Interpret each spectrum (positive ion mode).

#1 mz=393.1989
393.1974:100[precursor] 207.1350:10[C11H20NaO2+] 304.1511:9[C15H23NNaO4+] 149.0230:8[C8H5O3+] 163.0723:8[C8H12NaO2+] 322.1614:6[C15H25NNaO5+] 207.0987:6[C10H16NaO3+] 349.0885:5 177.0879:5[C9H14NaO2+] 150.0264:5 361.0881:4 165.0878:3[C8H14NaO2+] 183.0740:3[C6H12N2NaO3+] 375.1847:3 269.1350:3[C12H22NaO5+] 346.0650:3 349.1722:2[C16H26N2NaO5+] 151.0724:2[C7H12NaO2+] 251.1238:2[C9H19N2O6+] 302.0750:2 287.0515:2 71.0854:2[C5H11+] 317.0614:2 109.0283:2[C6H5O2+] 69.0698:2[C5H9+] 57.0701:2[C4H9+] 195.0988:1[C9H16NaO3+] 239.1241:1 302.0393:1 378.0933:1 319.0782:1 163.0841:1[C7H12N2NaO+] 164.0667:1 275.0519:1 189.1250:1[C11H18NaO+] 167.0334:1[C8H7O4+]
C18H30N2NaO6+; most likely C18H30N2O6 as [M+Na]+. No structure assigned. Eluted at 216 s.

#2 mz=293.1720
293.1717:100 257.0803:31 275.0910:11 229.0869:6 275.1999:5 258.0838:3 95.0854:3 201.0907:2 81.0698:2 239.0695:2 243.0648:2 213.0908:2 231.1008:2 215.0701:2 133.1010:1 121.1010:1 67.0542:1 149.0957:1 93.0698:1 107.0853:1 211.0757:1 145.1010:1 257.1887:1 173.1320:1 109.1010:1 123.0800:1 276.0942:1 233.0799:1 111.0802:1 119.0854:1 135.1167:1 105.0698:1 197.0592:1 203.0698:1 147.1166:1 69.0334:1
Best ion formula, uncertain: C15H26NaO4+. Eluted at 222 s.

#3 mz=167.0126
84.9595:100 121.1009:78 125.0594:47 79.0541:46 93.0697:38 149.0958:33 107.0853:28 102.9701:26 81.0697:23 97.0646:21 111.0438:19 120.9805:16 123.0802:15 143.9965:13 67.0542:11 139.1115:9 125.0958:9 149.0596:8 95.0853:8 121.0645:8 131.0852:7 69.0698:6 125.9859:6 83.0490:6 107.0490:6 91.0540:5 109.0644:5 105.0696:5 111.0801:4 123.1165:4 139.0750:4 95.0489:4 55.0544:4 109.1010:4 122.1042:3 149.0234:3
Likely inorganic or metal-containing ion. A better scan would help confirm this. Eluted at 224 s.

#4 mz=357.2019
287.0907:100 286.1642:100[C14H24NO5+] 109.0646:93[C7H9O+] 357.2010:92[precursor] 315.0854:69 186.0758:64[C8H12NO4+] 83.0853:38[C6H11+] 90.0548:34[C3H8NO2+] 259.0957:30 274.0830:30 268.1537:27[C14H22NO4+] 158.0809:25[C7H12NO3+] 252.1589:23[C14H22NO3+] 115.0863:21[C5H11N2O+] 215.0699:21 151.1114:21[C10H15O+] 140.0702:21[C7H10NO2+] 81.0697:17[C6H9+] 55.0544:17[C4H7+] 339.1907:17[C17H27N2O5+] 88.0391:16[C3H6NO2+] 285.0750:16 161.0917:16[C6H13N2O3+] 69.0334:15[C4H5O+] 243.0644:15 130.0860:14[C6H12NO2+] 179.1064:14[C11H15O2+] 153.1270:13[C10H17O+] 111.0803:12[C7H11O+] 288.0937:12 143.0812:11[C6H11N2O2+] 112.0754:11[C6H10NO+] 157.0605:11[C6H9N2O3+] 142.0860:10[C7H12NO2+] 316.0885:9 127.0749:9[C7H11O2+]
Best ion formula, uncertain: C17H29N2O6+. A better scan would help confirm this. Eluted at 229 s.

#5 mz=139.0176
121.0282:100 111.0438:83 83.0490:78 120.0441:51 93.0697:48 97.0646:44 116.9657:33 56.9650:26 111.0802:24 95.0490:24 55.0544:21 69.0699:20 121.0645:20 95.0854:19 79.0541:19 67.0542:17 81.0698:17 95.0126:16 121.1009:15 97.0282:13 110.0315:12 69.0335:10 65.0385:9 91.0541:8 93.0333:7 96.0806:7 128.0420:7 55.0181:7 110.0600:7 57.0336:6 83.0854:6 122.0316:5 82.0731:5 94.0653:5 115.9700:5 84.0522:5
Probably not a sample metabolite as such: calcium adduct ion, CaC4H7N2O+. A better scan would help confirm this. Eluted at 232 s.

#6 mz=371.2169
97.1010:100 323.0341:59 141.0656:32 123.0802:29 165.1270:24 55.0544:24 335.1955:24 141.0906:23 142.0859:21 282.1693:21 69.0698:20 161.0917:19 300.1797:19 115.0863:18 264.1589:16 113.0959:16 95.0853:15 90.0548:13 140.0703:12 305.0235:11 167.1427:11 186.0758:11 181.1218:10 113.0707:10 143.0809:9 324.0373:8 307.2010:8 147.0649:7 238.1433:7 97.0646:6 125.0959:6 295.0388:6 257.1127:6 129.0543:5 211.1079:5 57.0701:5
Best ion formula, uncertain: C21H32NaO4+. Possibly formed in the source. Eluted at 233 s.

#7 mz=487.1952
275.0907:100[C15H15O5+] 57.0701:44[C4H9+] 487.1954:27[precursor] 276.0940:14 425.1556:13 277.1071:12[C15H17O5+] 174.0671:10[C11H10O2+•] 219.1007:9[C13H15O3+] 144.0803:8 469.1850:8[C26H29O8+] 379.1524:8[C23H23O5+] 470.0856:8 130.0649:8 85.0646:7[C5H9O+] 231.0645:7[C13H11O4+] 335.1363:6 95.0489:6[C6H7O+] 205.0849:6[C12H13O3+] 274.0832:6 137.0959:6[C9H13O+] 215.0696:6[C13H11O3+] 159.0798:6[C11H11O+] 341.1008:6[C19H17O6+] 259.0959:5[C15H15O4+] 295.0957:5[C18H15O4+] 81.0333:5[C5H5O+] 175.0743:5[C11H11O2+] 187.0751:5[C12H11O2+] 443.1631:5 203.0699:4[C12H11O3+] 390.0724:4 95.0855:4[C7H11+] 109.0645:4[C7H9O+] 107.0855:4[C8H11+] 407.1442:4 81.0697:4[C6H9+]
Best ion formula, uncertain: C26H31O9+. Eluted at 240 s.

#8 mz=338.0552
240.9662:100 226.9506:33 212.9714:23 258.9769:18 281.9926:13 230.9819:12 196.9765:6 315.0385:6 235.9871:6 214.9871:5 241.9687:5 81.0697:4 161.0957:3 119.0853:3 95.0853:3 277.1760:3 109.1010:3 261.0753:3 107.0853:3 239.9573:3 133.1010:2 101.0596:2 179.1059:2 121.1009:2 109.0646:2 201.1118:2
Likely inorganic or metal-containing ion. Eluted at 241 s.

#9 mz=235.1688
235.1686:100[precursor] 217.0853:68 191.0698:55 107.0853:40[C8H11+] 161.1320:37[C12H17+] 217.1581:36[C15H21O+] 119.0853:35[C9H11+] 189.1633:29[C14H21+] 109.1009:28[C8H13+] 189.0906:27 81.0697:26[C6H9+] 189.1270:23[C13H17O+] 105.0696:21[C8H9+] 175.0750:21 133.1008:21[C10H13+] 161.0958:20[C11H13O+] 95.0853:18[C7H11+] 93.0697:17[C7H9+] 147.1164:17[C11H15+] 175.1112:16[C12H15O+] 121.1009:16 199.1477:15[C15H19+] 95.0489:14[C6H7O+] 159.1164:13[C12H15+] 157.1008:11[C12H13+] 137.0959:11[C9H13O+] 185.0592:10 109.0646:10[C7H9O+] 177.1271:8[C12H17O+] 69.0705:8[C5H9+] 145.1007:8[C11H13+] 179.1059:8[C11H15O2+] 125.0958:7[C8H13O+] 97.1010:7[C7H13+] 175.1474:7[C13H19+] 207.1739:7[C14H23O+]
The ion is C15H23O2+. Eluted at 242 s.
Structure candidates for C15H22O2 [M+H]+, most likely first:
11% Valerenic acid, CC(=CC1CCC(C)C2CCC(C)=C12)C(=O)O
89% other

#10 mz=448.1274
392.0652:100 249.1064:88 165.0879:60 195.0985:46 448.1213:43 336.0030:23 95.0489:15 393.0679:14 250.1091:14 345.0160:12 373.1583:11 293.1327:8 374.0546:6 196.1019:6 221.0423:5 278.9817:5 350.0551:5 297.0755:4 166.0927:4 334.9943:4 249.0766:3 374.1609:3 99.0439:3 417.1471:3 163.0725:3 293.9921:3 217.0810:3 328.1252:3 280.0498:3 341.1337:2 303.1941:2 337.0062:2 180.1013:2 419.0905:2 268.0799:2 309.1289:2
Neutral losses: C4H8 to 392.0652. Fragments with one fitting formula: 95.0489 C6H7O+. Eluted at 245 s.

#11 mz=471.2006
471.1999:100[precursor] 219.1010:33[C13H15O3+] 174.0672:16[C11H10O2+•] 275.0905:12[C15H15O5+] 453.1888:10[C26H29O7+] 205.0854:8[C12H13O3+] 161.0957:7[C11H13O+] 409.1612:7 159.0801:6[C11H11O+] 163.0724:6 173.0594:6[C11H9O2+] 93.0697:6[C7H9+] 259.0957:5[C15H15O4+] 303.0859:5[C16H15O6+] 277.1057:5[C15H17O5+] 187.0748:5[C12H11O2+] 399.2163:5[C24H31O5+] 145.0644:5[C10H9O+] 381.2068:5 177.0896:4 203.1062:4[C13H15O2+] 131.0853:4[C10H11+] 231.1011:4[C14H15O3+] 387.1431:4[C21H23O7+] 69.0335:4[C4H5O+] 107.0490:4[C7H7O+] 109.0647:4[C7H9O+] 135.0802:4[C9H11O+] 91.0540:4[C7H7+] 107.0853:4[C8H11+] 57.0337:4[C3H5O+] 175.0748:3[C11H11O2+] 427.1704:3 318.1086:3 191.0701:3[C11H11O3+] 133.1009:3[C10H13+]
C26H31O8+; most likely C26H30O8 as [M+H]+. No structure assigned. Eluted at 246 s.

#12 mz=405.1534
296.0647:100 249.0751:40[C13H13O5+] 277.0700:22[C14H13O6+] 95.0489:21[C6H7O+] 259.0595:15[C14H11O5+] 275.0908:14[C15H15O5+] 231.0647:13[C13H11O4+] 297.0681:11 203.0335:11[C11H7O4+] 221.0440:11[C11H9O5+] 369.1319:10[C21H21O6+] 405.1532:8[precursor] 387.1422:5[C21H23O7+] 69.0334:5[C4H5O+] 209.0441:5[C10H9O5+] 257.0802:5[C15H13O4+] 177.0881:5 233.0802:4 111.0802:4 177.0544:4 67.0542:3 250.0784:3 319.0809:3 197.1171:3 191.0335:3 163.0724:3 273.0760:3 109.0281:2 185.1171:2 113.0595:2
The ion is C21H25O8+. A better scan would help confirm this. Eluted at 247 s.

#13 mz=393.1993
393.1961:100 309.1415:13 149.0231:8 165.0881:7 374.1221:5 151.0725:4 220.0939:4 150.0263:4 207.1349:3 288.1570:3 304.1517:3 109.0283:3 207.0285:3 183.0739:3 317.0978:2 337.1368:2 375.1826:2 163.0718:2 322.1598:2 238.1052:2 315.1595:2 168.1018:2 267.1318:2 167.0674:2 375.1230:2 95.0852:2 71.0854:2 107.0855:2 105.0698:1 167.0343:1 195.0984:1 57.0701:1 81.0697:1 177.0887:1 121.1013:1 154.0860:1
Neutral losses: C4H8 to 337.1368. Fragments with one fitting formula: 168.1018 C9H14NO2+, 154.0860 C8H12NO2+, 109.0283 C6H5O2+, 107.0855 C8H11+, 105.0698 C8H9+, 95.0852 C7H11+, 81.0697 C6H9+, 71.0854 C5H11+, 57.0701 C4H9+. Eluted at 251 s.

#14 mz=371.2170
97.1010:100[C7H13+] 116.1068:41[C6H14NO+] 371.2174:35[precursor] 123.0802:30[C8H11O+] 141.0656:30[C6H9N2O2+] 165.1271:25[C11H17O+] 55.0545:25[C4H7+] 300.1799:23[C15H26NO5+] 142.0860:22[C7H12NO2+] 69.0698:21[C5H9+] 161.0917:21[C6H13N2O3+] 282.1695:21[C15H24NO4+] 335.1954:20[C18H27N2O4+] 115.0864:19[C5H11N2O+] 141.0906:19[C8H13O2+] 95.0853:17[C7H11+] 90.0548:17[C3H8NO2+] 113.0959:16[C7H13O+] 264.1589:14[C15H22NO3+] 167.1427:14[C11H19O+] 140.0704:14[C7H10NO2+] 186.0757:12[C8H12NO4+] 123.1166:12[C9H15+] 143.0808:10[C6H11N2O2+] 125.0959:10[C8H13O+] 266.1748:10[C15H24NO3+] 113.0707:9[C5H9N2O+] 238.1435:9[C13H20NO3+] 81.0697:8[C6H9+] 147.0651:8[C6H11O4+] 181.1219:8[C11H17O2+] 307.2007:7[C17H27N2O3+] 129.0545:7[C6H9O3+] 97.0647:7[C6H9O+] 57.0701:7[C4H9+] 257.1126:6[C11H17N2O5+]
Best ion formula, uncertain: C18H31N2O6+. Another ion of the same compound would help confirm this. Eluted at 255 s.

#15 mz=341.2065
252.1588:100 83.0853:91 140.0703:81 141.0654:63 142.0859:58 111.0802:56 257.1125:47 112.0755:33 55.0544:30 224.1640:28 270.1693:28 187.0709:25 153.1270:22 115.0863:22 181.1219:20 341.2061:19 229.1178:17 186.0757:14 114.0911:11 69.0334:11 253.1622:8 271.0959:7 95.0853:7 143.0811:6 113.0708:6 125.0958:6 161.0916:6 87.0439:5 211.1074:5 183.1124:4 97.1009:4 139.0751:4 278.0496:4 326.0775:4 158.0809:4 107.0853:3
Best ion formula, uncertain: C20H30NaO3+. Possibly formed in the source. Some main peaks are unassigned, so the spectrum may be mixed. Eluted at 255 s.

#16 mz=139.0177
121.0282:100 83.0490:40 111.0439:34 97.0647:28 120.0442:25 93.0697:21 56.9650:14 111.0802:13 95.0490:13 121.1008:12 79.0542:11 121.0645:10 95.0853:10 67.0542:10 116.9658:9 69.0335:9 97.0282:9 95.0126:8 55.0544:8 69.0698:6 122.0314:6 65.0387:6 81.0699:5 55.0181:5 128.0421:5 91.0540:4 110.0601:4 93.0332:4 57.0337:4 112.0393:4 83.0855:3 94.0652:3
Probably not a sample metabolite as such: calcium adduct ion, CaC4H7N2O+. A better scan would help confirm this. Eluted at 257 s.

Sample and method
Source: Alternaria
Mass spectrometer: Q Exactive
Sample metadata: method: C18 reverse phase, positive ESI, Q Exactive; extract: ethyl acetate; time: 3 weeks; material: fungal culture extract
Study: Chemical and Genetic Fungal Diversity
Tags: LCMS, ALTERNARIA
Repository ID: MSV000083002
